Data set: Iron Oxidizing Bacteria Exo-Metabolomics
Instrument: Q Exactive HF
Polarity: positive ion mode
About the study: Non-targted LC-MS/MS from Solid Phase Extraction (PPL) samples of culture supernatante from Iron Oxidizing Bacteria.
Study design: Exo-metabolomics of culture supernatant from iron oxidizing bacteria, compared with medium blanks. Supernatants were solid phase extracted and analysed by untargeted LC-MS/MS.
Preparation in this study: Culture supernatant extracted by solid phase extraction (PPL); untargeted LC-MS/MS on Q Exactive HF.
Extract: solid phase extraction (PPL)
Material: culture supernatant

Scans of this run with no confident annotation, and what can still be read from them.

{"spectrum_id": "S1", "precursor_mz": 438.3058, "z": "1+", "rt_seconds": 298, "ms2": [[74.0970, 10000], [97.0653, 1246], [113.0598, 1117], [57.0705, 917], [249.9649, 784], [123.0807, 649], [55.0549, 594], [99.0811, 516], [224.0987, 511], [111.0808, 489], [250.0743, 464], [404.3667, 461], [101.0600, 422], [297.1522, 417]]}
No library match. Tentative formulas, best first: C21H44NO8+ 0.74. Assuming C21H44NO8+: fragment formulas: 123.0807 C8H11O+, 113.0598 C6H9O2+, 111.0808 C7H11O+, 101.0600 C5H9O2+, 99.0811 C6H11O+, 97.0653 C6H9O+, 57.0705 C4H9+, 55.0549 C4H7+.

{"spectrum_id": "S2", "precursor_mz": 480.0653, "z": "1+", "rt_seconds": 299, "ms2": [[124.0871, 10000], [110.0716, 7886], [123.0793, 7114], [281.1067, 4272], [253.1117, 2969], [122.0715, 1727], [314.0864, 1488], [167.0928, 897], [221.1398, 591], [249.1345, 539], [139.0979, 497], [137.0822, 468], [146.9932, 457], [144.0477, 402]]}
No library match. Tentative formulas, best first: C12H21N5NaO10P2+ 0.11. Low-mass fragments fit 167.0928 C7H11N4O+, 124.0871 C6H10N3+, 122.0715 C6H8N3+, 110.0716 C5H8N3+. Possible markers: 110.0716 (histidine immonium).

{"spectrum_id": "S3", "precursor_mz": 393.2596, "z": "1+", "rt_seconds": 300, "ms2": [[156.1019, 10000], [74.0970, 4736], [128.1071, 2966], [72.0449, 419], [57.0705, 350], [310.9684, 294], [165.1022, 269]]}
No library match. Tentative formulas, best first: C18H37N2O7+ 0.63. Assuming C18H37N2O7+: main product ions: 156.1019 C8H14NO2+, 128.1071 C7H14NO+, 74.0970 C4H12N+, 72.0449 C3H6NO+.

{"spectrum_id": "S4", "precursor_mz": 249.1598, "z": "1+", "rt_seconds": 300, "ms2": [[128.1071, 10000, "C7H14NO+ (C7H7NO lost)"], [156.1019, 9331, "C8H14NO2+ (C6H7N lost)"], [72.0450, 1150, "C3H6NO+ (C11H15NO lost)"], [176.1070, 583, "C11H14NO+ (C3H7NO lost)"], [204.1019, 564, "C12H14NO2+ (C2H7N lost)"], [120.0446, 249], [94.0656, 248]]}
[M+H]+ of C14H20N2O2, probably N',N'-dimethyl-N-phenylhexanediamide, CN(C)C(=O)CCCCC(=O)Nc1ccccc1. Class: Benzene and substituted derivatives.
Possible structures for C14H20N2O2 [M+H]+ (probability): N',N'-dimethyl-N-phenylhexanediamide, CN(C)C(=O)CCCCC(=O)Nc1ccccc1: 0.82 | other: 0.18

{"spectrum_id": "S5", "precursor_mz": 193.1224, "z": "1+", "rt_seconds": 300, "ms2": [[133.1013, 10000, "C10H13+ (C2H4O2 lost)"], [152.0165, 5200], [105.0702, 2732, "C8H9+ (C4H8O2 lost)"], [147.1168, 2327, "C11H15+ (CH2O2 lost)"], [193.1224, 2179, "C12H17O2+ precursor"], [119.0858, 1492, "C9H11+ (C3H6O2 lost)"], [91.0547, 1371, "C7H7+ (C5H10O2 lost)"], [175.1118, 1295, "C12H15O+ (H2O lost)"], [131.0857, 725, "C10H11+ (C2H6O2 lost)"], [93.0704, 566, "C7H9+ (C5H8O2 lost)"], [81.0704, 543, "C6H9+ (C6H8O2 lost)"], [95.0860, 385], [151.1118, 339], [79.0548, 329]]}
[M+H-H2O]+ of C12H18O3, probably Jasmonic acid, CCC=CCC1C(=O)CCC1CC(=O)O.
Possible structures for C12H18O3 [M+H-H2O]+ (probability): Jasmonic acid, CCC=CCC1C(=O)CCC1CC(=O)O: 0.74 | other: 0.26

{"spectrum_id": "S6", "precursor_mz": 322.2489, "z": "1+", "rt_seconds": 300, "ms2": [[156.1020, 10000, "C8H14NO2+ (C10H18N2 lost)"], [74.0971, 6367, "C4H12N+"], [128.1072, 4414, "C7H14NO+ (C11H18N2O lost)"], [249.1605, 1104, "C14H21N2O2+ (C4H11N lost)"], [218.2735, 912], [134.0602, 886, "C8H8NO+ (C10H24N2O lost)"], [112.0762, 808, "C6H10NO+"], [299.0615, 770], [72.0452, 587, "C3H6NO+"], [204.1026, 531], [152.0703, 519, "C8H10NO2+ (C10H22N2 lost)"], [120.0806, 496, "C8H10N+"], [299.9466, 492], [57.0705, 461, "C4H9+"]]}
Best ion formula, uncertain: C18H32N3O2+.

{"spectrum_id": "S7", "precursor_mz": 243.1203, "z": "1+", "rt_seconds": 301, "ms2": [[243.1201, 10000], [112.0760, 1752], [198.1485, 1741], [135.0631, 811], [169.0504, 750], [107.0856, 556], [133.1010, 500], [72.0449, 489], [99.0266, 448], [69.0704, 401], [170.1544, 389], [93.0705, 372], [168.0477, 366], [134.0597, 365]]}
Ion formula C10H20NaO5+; adduct and structure open. Another ion of the same compound would help confirm this.

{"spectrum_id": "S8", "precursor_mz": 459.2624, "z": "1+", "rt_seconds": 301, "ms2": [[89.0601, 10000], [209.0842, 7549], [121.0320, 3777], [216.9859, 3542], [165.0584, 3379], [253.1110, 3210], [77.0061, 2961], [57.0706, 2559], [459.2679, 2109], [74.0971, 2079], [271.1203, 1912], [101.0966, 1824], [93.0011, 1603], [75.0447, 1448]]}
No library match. No confident formula. Low-mass fragments fit 101.0966 C6H13O+, 89.0601 C4H9O2+, 75.0447 C3H7O2+, 74.0971 C4H12N+. Possible markers: 89.0601 (polyethylene glycol unit).

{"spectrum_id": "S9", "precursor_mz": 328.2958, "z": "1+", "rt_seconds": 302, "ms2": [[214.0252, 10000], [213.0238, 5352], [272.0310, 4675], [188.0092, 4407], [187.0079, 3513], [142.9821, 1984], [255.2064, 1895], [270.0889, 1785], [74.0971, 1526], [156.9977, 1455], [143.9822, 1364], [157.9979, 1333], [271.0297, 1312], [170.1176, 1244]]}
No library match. No confident formula. Low-mass fragments fit 170.1176 C9H16NO2+, 74.0971 C4H12N+.

{"spectrum_id": "S10", "precursor_mz": 364.2328, "z": "1+", "rt_seconds": 303, "ms2": [[74.0970, 10000], [100.1125, 3784], [232.0393, 1693], [262.0499, 1650], [193.9874, 1521], [189.9921, 1107], [57.0706, 904, "C4H9+"], [210.0183, 758], [175.9764, 671], [192.0083, 667], [149.9607, 641], [72.9378, 500], [205.9882, 477], [264.0294, 473]]}
Best ion formula, uncertain: C17H34NO7+. This spectrum alone may not be enough to confirm it.

{"spectrum_id": "S11", "precursor_mz": 306.2639, "z": "1+", "rt_seconds": 303, "ms2": [[306.2639, 10000, "C16H36NO4+ precursor"], [258.2428, 5107, "C15H32NO2+ (CH4O2 lost)"], [122.0814, 4048, "C4H12NO3+ (C12H24O lost)"], [69.0705, 1959, "C5H9+"], [258.0228, 1445], [225.0438, 1362], [74.0606, 1335, "C3H8NO+"], [83.0861, 1093, "C6H11+"], [97.1015, 1017, "C7H13+"], [55.0549, 989, "C4H7+"], [288.0323, 951], [88.0763, 941, "C4H10NO+"], [56.0503, 895, "C3H6N+"], [58.0658, 815, "C3H8N+"]]}
Likely formula C16H35NO4 ([M+H]+, ion C16H36NO4+).
Possible structures for C16H35NO4 [M+H]+ (probability): [O-][N+](CCO)(CCO)CCCCCCCCCCCCO (in silico): 0.10 | 2-hydroxy-N,N-bis(2-hydroxyethyl)dodecan-1-amine oxide, CCCCCCCCCCC(O)C[N+]([O-])(CCO)CCO: 0.09 | other: 0.81

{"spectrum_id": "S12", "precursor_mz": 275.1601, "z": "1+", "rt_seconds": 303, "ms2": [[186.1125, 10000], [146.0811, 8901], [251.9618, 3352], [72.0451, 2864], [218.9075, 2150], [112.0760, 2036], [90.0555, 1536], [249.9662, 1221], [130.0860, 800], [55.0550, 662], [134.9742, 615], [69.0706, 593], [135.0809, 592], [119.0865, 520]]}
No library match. No confident formula. Low-mass fragments fit 146.0811 C6H12NO3+, 112.0760 C6H10NO+, 90.0555 C3H8NO2+, 72.0451 C3H6NO+, 69.0706 C5H9+.

{"spectrum_id": "S13", "precursor_mz": 295.2115, "z": "1+", "rt_seconds": 304, "ms2": [[89.0602, 10000, "C4H9O2+"], [57.0706, 1870, "C4H9+"], [133.0860, 1635, "C6H13O3+ (C8H18O3 lost)"], [101.0965, 1482, "C6H13O+ (C8H18O5 lost)"], [55.0549, 870, "C4H7+"], [145.1225, 489, "C8H17O2+ (C6H14O4 lost)"], [73.0654, 439, "C4H9O+"], [83.0860, 341], [107.0707, 283], [177.1117, 213]]}
Tentatively 2-[2-[2-[2-(2-butoxyethoxy)ethoxy]ethoxy]ethoxy]ethanol, CCCCOCCOCCOCCOCCOCCO (C14H30O6, [M+H]+). Class: Organooxygen compounds.
Possible structures for C14H30O6 [M+H]+ (probability): 2-[2-[2-[2-(2-butoxyethoxy)ethoxy]ethoxy]ethoxy]ethanol, CCCCOCCOCCOCCOCCOCCO: 0.68 | other: 0.32

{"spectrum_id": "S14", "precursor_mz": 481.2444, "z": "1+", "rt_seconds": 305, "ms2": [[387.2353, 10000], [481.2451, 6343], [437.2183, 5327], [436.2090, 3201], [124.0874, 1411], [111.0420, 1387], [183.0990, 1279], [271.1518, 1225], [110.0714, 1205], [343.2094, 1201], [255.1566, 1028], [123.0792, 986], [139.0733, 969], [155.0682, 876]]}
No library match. No confident formula. Low-mass fragments fit 124.0874 C6H10N3+, 110.0714 C5H8N3+.

{"spectrum_id": "S15", "precursor_mz": 532.3517, "z": "1+", "rt_seconds": 306, "ms2": [[89.0602, 10000, "C4H9O2+"], [74.0969, 3909], [133.0859, 2866, "C6H13O3+"], [87.0445, 1885, "C4H7O2+"], [165.0582, 1814, "C6H13O3S+"], [103.0393, 1410, "C4H7O3+"], [177.1119, 1107, "C8H17O4+"], [93.0011, 1044, "C2H5O2S+"], [59.0498, 963, "C3H7O+"], [459.2635, 660, "C20H43O9S+ (C4H11N lost)"], [74.9904, 573, "C2H3OS+"], [180.9403, 566], [184.1647, 556], [121.0324, 539, "C4H9O2S+"]]}
Best ion formula, uncertain: C24H54NO9S+. This spectrum alone may not be enough to confirm it.

{"spectrum_id": "S16", "precursor_mz": 372.2745, "z": "1+", "rt_seconds": 306, "ms2": [[109.0651, 10000, "C7H9O+"], [123.0806, 8545, "C8H11O+"], [72.0450, 6597, "C3H6NO+"], [291.1955, 6396, "C18H27O3+ (C2H11NO2 lost)"], [318.2427, 6396], [74.0970, 4587, "C4H12N+"], [273.1845, 3757], [210.1853, 3447, "C13H24NO+ (C7H14O4 lost)"], [230.1752, 3088, "C12H24NO3+ (C8H14O2 lost)"], [336.2536, 3037, "C20H34NO3+ (2 H2O lost)"], [198.1487, 2859, "C11H20NO2+ (C9H18O3 lost)"], [99.0809, 2793, "C6H11O+"], [372.2739, 2747, "C20H38NO5+ precursor"], [81.0704, 2720, "C6H9+"]]}
Likely formula C20H37NO5 ([M+H]+, ion C20H38NO5+).

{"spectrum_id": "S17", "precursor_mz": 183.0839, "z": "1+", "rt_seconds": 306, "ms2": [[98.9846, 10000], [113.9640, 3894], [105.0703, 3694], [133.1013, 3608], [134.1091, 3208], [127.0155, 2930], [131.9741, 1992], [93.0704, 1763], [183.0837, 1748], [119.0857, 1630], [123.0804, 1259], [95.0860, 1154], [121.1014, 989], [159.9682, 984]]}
Best ion formula, uncertain: C10H15OS+. Much of the strong signal is not assigned to this ion.

{"spectrum_id": "S18", "precursor_mz": 274.1437, "z": "1+", "rt_seconds": 307, "ms2": [[256.1331, 10000, "C16H18NO2+ (H2O lost)"], [172.0756, 6201, "C11H10NO+ (C5H10O2 lost)"], [274.1438, 2908, "C16H20NO3+ precursor"], [238.1226, 1888, "C16H16NO+ (2 H2O lost)"], [228.1375, 1321], [250.9660, 722], [72.0450, 564, "C3H6NO+"], [130.0865, 541, "C6H12NO2+ (C10H8O lost)"], [74.0969, 432, "C4H12N+"], [221.8227, 362], [176.1432, 305], [200.1644, 248], [122.0727, 232], [81.0704, 203]]}
Likely formula C16H19NO3 ([M+H]+, ion C16H20NO3+).

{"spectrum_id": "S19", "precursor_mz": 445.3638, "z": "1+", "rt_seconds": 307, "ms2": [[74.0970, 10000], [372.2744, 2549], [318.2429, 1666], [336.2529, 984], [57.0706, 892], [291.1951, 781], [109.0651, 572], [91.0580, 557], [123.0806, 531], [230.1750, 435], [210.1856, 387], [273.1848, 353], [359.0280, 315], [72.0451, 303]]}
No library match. Tentative formulas, best first: C24H49N2O5+ 0.23. Low-mass fragments fit 123.0806 C8H11O+, 109.0651 C7H9O+, 74.0970 C4H12N+.

{"spectrum_id": "S20", "precursor_mz": 330.2641, "z": "1+", "rt_seconds": 308, "ms2": [[74.0970, 10000, "C4H12N+"], [112.0760, 4766, "C6H10NO+"], [285.1274, 1335], [57.0706, 989, "C4H9+"], [257.1304, 692], [103.0391, 641, "C4H7O3+"], [69.0706, 486, "C5H9+"], [185.1281, 471], [128.0530, 419], [140.0707, 417, "C7H10NO2+ (C11H26O2 lost)"], [225.1599, 328], [172.0432, 306], [72.0448, 257]]}
Best ion formula, uncertain: C18H36NO4+.
Possible structures (probability): 3-[2-carboxyethyl(dodecyl)amino]propanoic acid, CCCCCCCCCCCCN(CCC(=O)O)CCC(=O)O as [M+H]+: 0.30 | CC(C)CNC(=O)OC(C)(C)CCC(C)COC1CCOCC1 as [M+H]+: 0.03 | CCCCCC1OC1CC1OC1CCCCCCCC(=O)O as [M+NH4]+: 0.03 | other: 0.64

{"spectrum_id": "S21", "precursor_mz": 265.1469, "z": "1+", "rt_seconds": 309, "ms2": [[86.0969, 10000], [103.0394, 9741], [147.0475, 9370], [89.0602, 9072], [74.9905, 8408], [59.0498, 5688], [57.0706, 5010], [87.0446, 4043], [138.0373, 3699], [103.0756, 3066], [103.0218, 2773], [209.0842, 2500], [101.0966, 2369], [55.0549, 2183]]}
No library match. No confident formula. Losses from the precursor: C4H8 to 209.0842. Low-mass fragments fit 103.0756 C5H11O2+, 103.0394 C4H7O3+, 101.0966 C6H13O+, 89.0602 C4H9O2+, 87.0446 C4H7O2+, 86.0969 C5H12N+, 59.0498 C3H7O+, 57.0706 C4H9+, 55.0549 C4H7+. Possible markers: 89.0602 (polyethylene glycol unit), 86.0969 (leucine or isoleucine immonium).

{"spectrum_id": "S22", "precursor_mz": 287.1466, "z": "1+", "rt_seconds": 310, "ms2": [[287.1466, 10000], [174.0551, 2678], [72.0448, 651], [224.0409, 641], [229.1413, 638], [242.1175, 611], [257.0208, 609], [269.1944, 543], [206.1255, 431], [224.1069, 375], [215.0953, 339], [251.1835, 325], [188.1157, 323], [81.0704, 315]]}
Ion formula C12H24NaO6+; adduct and structure open. Another ion of the same compound would help confirm this.

{"spectrum_id": "S23", "precursor_mz": 240.0690, "z": "1+", "rt_seconds": 311, "ms2": [[154.9798, 10000], [240.0689, 8970, "C11H14NO3S+ precursor"], [173.0381, 1348], [110.9903, 1313, "C5H3OS+ (C6H11NO2 lost)"], [112.0760, 1217, "C6H10NO+ (C5H4O2S lost)"], [69.0705, 986, "C5H9+ (C6H5NO3S lost)"], [86.0970, 329], [84.0813, 293]]}
Tentatively 5-(piperidine-1-carbonyl)thiophene-2-carboxylic acid, O=C(O)c1ccc(C(=O)N2CCCCC2)s1 (C11H13NO3S, [M+H]+). Class: Thiophenes.
Possible structures for C11H13NO3S [M+H]+ (probability): 5-(piperidine-1-carbonyl)thiophene-2-carboxylic acid, O=C(O)c1ccc(C(=O)N2CCCCC2)s1: 0.50 | other: 0.50

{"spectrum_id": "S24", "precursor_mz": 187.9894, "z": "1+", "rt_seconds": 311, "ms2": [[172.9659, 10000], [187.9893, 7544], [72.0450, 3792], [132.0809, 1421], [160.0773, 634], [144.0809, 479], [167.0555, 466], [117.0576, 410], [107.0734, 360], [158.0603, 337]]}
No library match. No confident formula.

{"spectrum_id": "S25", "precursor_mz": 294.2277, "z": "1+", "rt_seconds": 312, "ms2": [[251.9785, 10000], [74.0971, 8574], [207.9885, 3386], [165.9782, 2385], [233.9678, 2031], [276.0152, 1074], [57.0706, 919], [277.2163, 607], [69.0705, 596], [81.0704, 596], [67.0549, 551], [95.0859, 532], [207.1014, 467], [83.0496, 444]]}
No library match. No confident formula. Low-mass fragments fit 81.0704 C6H9+, 74.0971 C4H12N+, 69.0705 C5H9+, 67.0549 C5H7+.

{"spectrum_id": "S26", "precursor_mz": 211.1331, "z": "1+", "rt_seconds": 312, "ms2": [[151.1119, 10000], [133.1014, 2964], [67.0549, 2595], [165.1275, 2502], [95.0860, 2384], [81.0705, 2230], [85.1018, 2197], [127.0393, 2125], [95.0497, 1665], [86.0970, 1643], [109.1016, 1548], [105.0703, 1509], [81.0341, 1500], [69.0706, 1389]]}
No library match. No confident formula. Losses from the precursor: CH2O2 to 165.1275, C2H4O2 to 151.1119. Low-mass fragments fit 165.1275 C11H17O+, 151.1119 C10H15O+, 133.1014 C10H13+, 127.0393 C6H7O3+, 109.1016 C8H13+, 105.0703 C8H9+, 95.0860 C7H11+, 95.0497 C6H7O+, 86.0970 C5H12N+, 85.1018 C6H13+, 81.0705 C6H9+, 81.0341 C5H5O+, 69.0706 C5H9+, 67.0549 C5H7+. Possible markers: 86.0970 (leucine or isoleucine immonium).

{"spectrum_id": "S27", "precursor_mz": 236.0854, "z": "1+", "rt_seconds": 313, "ms2": [[236.0854, 10000, "C11H14N3OS+ precursor"], [76.0222, 3792, "C2H6NS+ (C9H8N2O lost)"], [71.0611, 1284, "C3H7N2+ (C8H7NOS lost)"], [72.0451, 1173, "C3H6NO+ (C8H8N2S lost)"], [151.0391, 1077], [88.0221, 741, "C3H6NS+ (C8H8N2O lost)"], [112.0761, 391, "C6H10NO+ (C5H4N2S lost)"], [103.0329, 390, "C3H7N2S+ (C8H7NO lost)"], [191.0276, 341, "C9H7N2OS+ (C2H7N lost)"], [132.0445, 266, "C8H6NO+ (C3H8N2S lost)"], [193.0797, 229, "C10H13N2S+ (HNCO lost)"], [106.0657, 187, "C7H8N+ (C4H6N2OS lost)"], [69.0706, 186, "C5H9+ (C6H5N3OS lost)"], [166.0323, 172, "C8H8NOS+ (C3H6N2 lost)"]]}
Likely formula C11H13N3OS ([M+H]+, ion C11H14N3OS+). Class: Benzene and substituted derivatives.

{"spectrum_id": "S28", "precursor_mz": 207.0953, "z": "1+", "rt_seconds": 313, "ms2": [[207.0951, 10000, "C11H15N2S+ precursor"], [179.0639, 1586, "C9H11N2S+ (C2H4 lost)"], [151.0325, 1359, "C7H7N2S+ (C4H8 lost)"], [134.0966, 807, "C9H12N+ (C2H3NS lost)"], [178.0560, 349, "C9H10N2S+•"], [150.0248, 299, "C7H6N2S+•"], [88.0221, 196, "C3H6NS+ (C8H9N lost)"], [89.0603, 145], [163.0324, 130, "C8H7N2S+ (C3H8 lost)"], [57.0706, 113, "C4H9+ (C7H6N2S lost)"], [149.0959, 78], [136.0218, 52]]}
Tentatively N,N-diethyl-1,3-benzothiazol-2-amine, CCN(CC)c1nc2ccccc2s1 (C11H14N2S, [M+H]+). Class: Benzothiazoles.
Possible structures for C11H14N2S [M+H]+ (probability): N,N-diethyl-1,3-benzothiazol-2-amine, CCN(CC)c1nc2ccccc2s1: 0.60 | other: 0.40

{"spectrum_id": "S29", "precursor_mz": 356.2433, "z": "1+", "rt_seconds": 314, "ms2": [[74.0971, 10000, "C4H12N+"], [72.0450, 9712, "C3H6NO+"], [283.1112, 1501], [57.0706, 907, "C4H9+"]]}
Best ion formula, uncertain: C19H34NO5+.
